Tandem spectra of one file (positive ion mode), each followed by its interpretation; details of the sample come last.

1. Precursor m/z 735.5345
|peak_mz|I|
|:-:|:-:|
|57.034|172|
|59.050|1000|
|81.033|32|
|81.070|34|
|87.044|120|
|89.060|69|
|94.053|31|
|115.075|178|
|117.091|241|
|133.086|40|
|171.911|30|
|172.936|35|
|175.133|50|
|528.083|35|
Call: Ranked ion formulas (unconfirmed): C50H71O4+, score 0.62. Top candidate: [M+H]+ of C50H70O4. Assuming C50H71O4+: fragments: 175.133 C9H19O3+, 117.091 C6H13O2+, 115.075 C6H11O2+, 87.044 C4H7O2+, 59.050 C3H7O+, 57.034 C3H5O+. Retention time: 9.7 min.

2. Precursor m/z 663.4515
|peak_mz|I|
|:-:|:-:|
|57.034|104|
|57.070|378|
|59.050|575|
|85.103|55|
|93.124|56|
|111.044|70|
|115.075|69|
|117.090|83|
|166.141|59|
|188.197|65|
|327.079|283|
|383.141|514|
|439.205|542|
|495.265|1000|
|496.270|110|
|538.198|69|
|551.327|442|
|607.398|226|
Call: Ranked ion formulas (unconfirmed): C44H59N2O3+, score 0.21. Small ions: 115.075 C6H11O2+, 111.044 C6H7O2+, 59.050 C3H7O+, 57.070 C4H9+. Retention time: 9.9 min.

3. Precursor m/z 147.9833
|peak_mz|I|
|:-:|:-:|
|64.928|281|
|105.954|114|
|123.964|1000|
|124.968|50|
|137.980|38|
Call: Reads as inorganic or metal-containing ion. Estimated probability 0.80. Retention time: 9.9 min.

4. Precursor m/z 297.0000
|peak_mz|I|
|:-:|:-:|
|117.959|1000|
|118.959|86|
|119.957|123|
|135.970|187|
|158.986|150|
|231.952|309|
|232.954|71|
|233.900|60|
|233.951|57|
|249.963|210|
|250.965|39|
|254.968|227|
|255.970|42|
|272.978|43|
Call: Reads as inorganic or metal-containing ion. Estimated probability 0.80. Retention time: 9.7 min.

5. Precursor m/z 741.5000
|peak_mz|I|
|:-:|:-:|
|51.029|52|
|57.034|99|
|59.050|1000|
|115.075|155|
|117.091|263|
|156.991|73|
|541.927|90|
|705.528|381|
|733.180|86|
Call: Small ions: 117.091 C6H13O2+, 115.075 C6H11O2+, 59.050 C3H7O+, 57.034 C3H5O+. Retention time: 9.8 min.

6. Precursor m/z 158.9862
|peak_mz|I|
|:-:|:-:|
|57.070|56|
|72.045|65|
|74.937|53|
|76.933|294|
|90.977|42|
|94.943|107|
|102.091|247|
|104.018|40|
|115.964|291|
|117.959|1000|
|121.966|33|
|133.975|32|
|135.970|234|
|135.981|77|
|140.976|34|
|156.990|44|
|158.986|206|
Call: Reads as inorganic or metal-containing ion. Estimated probability 0.80. Retention time: 9.8 min.

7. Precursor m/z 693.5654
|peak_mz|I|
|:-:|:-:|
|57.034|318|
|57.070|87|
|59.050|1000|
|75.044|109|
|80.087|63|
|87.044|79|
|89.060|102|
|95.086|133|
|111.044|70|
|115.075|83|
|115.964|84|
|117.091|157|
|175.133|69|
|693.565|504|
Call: Tentative composition C40H78NaO7+. Estimated probability 0.78. Retention time: 9.8 min.
Assigned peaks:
- m/z 693.565 precursor
- m/z 175.133 C9H19O3+
- m/z 117.091 C6H13O2+
- m/z 115.075 C6H11O2+
- m/z 111.044 C6H7O2+
- m/z 95.086 C7H11+
- m/z 87.044 C4H7O2+
- m/z 75.044 C3H7O2+
- m/z 59.050 C3H7O+
- m/z 57.070 C4H9+
- m/z 57.034 C3H5O+

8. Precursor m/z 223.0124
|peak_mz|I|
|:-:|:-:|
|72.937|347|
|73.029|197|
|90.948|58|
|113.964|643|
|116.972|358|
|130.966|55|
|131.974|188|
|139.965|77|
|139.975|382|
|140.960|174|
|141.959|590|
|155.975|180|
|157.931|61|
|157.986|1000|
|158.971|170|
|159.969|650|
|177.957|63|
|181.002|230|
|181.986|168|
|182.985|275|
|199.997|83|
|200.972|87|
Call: Reads as inorganic or metal-containing ion. Estimated probability 0.80. Retention time: 9.7 min.

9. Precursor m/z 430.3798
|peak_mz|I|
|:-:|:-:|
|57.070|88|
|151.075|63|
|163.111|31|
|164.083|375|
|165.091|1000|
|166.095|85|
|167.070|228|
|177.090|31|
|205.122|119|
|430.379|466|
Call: Small ions: 165.091 C10H13O2+, 57.070 C4H9+. Retention time: 9.7 min.

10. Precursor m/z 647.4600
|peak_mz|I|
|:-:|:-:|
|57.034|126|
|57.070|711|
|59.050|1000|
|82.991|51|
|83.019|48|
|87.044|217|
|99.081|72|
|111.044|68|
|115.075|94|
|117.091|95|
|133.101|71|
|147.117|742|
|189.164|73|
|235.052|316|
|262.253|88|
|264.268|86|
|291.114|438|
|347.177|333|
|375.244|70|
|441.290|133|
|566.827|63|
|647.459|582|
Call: C42H64O3P+; most likely C42H63O3P as [M+H]+. No structure assigned. Likely class: Benzene and substituted derivatives. A better scan would help confirm this. Estimated probability 0.80. Retention time: 9.7 min.
Possible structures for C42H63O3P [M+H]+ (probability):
- Irgafos 168, CC(C)(C)c1ccc(OP(Oc2ccc(C(C)(C)C)cc2C(C)(C)C)Oc2ccc(C(C)(C)C)cc2C(C)(C)C)c(C(C)(C)C)c1 (30%)
- tris(3,5-ditert-butylphenyl) phosphite, CC(C)(C)c1cc(OP(Oc2cc(C(C)(C)C)cc(C(C)(C)C)c2)Oc2cc(C(C)(C)C)cc(C(C)(C)C)c2)cc(C(C)(C)C)c1 (5%)
- none of these (65%)
Assigned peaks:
- m/z 647.459 precursor
- m/z 347.177 C20H28O3P+
- m/z 291.114 C16H20O3P+
- m/z 235.052 C12H12O3P+
- m/z 189.164 C14H21+
- m/z 147.117 C11H15+
- m/z 133.101 C10H13+
- m/z 57.070 C4H9+

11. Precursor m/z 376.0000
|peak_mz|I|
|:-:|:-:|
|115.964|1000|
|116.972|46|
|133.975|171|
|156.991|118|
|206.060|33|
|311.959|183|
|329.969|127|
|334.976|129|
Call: Reads as inorganic or metal-containing ion. Estimated probability 0.80. Retention time: 9.7 min.

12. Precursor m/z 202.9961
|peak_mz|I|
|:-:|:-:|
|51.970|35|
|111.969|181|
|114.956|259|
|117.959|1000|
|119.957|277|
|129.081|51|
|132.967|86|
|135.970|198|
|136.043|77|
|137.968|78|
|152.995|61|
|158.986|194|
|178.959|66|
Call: Reads as inorganic or metal-containing ion. Estimated probability 0.80. Retention time: 9.7 min.

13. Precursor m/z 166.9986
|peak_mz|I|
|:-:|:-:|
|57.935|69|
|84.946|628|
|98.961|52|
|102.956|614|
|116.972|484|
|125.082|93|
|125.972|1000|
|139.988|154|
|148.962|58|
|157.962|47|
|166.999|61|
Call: Reads as inorganic or metal-containing ion. Estimated probability 0.80. Retention time: 9.8 min.

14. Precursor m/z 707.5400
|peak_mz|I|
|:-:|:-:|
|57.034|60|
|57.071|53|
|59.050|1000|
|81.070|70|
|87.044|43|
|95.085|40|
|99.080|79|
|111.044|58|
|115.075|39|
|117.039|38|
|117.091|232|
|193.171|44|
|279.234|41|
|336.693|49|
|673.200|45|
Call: Small ions: 117.091 C6H13O2+, 111.044 C6H7O2+, 99.080 C6H11O+, 81.070 C6H9+, 59.050 C3H7O+, 57.034 C3H5O+. Retention time: 9.8 min.

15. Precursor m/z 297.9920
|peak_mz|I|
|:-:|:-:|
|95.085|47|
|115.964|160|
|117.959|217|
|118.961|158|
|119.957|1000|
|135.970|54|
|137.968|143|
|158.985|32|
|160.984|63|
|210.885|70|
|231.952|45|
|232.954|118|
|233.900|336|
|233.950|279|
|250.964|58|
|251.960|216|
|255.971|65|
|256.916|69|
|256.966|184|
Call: Reads as inorganic or metal-containing ion. Estimated probability 0.80. Retention time: 9.7 min.

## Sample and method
Source: Mus musculus
Instrument: Q Exactive
Study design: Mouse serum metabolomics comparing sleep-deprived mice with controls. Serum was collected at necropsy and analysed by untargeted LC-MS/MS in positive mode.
Treatment: sleep deprivation
Method: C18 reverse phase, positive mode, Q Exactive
Strain: C57BL/6N
Extract: methanol-water (4:1)
Material: serum
Title: ONR Primary - plasma
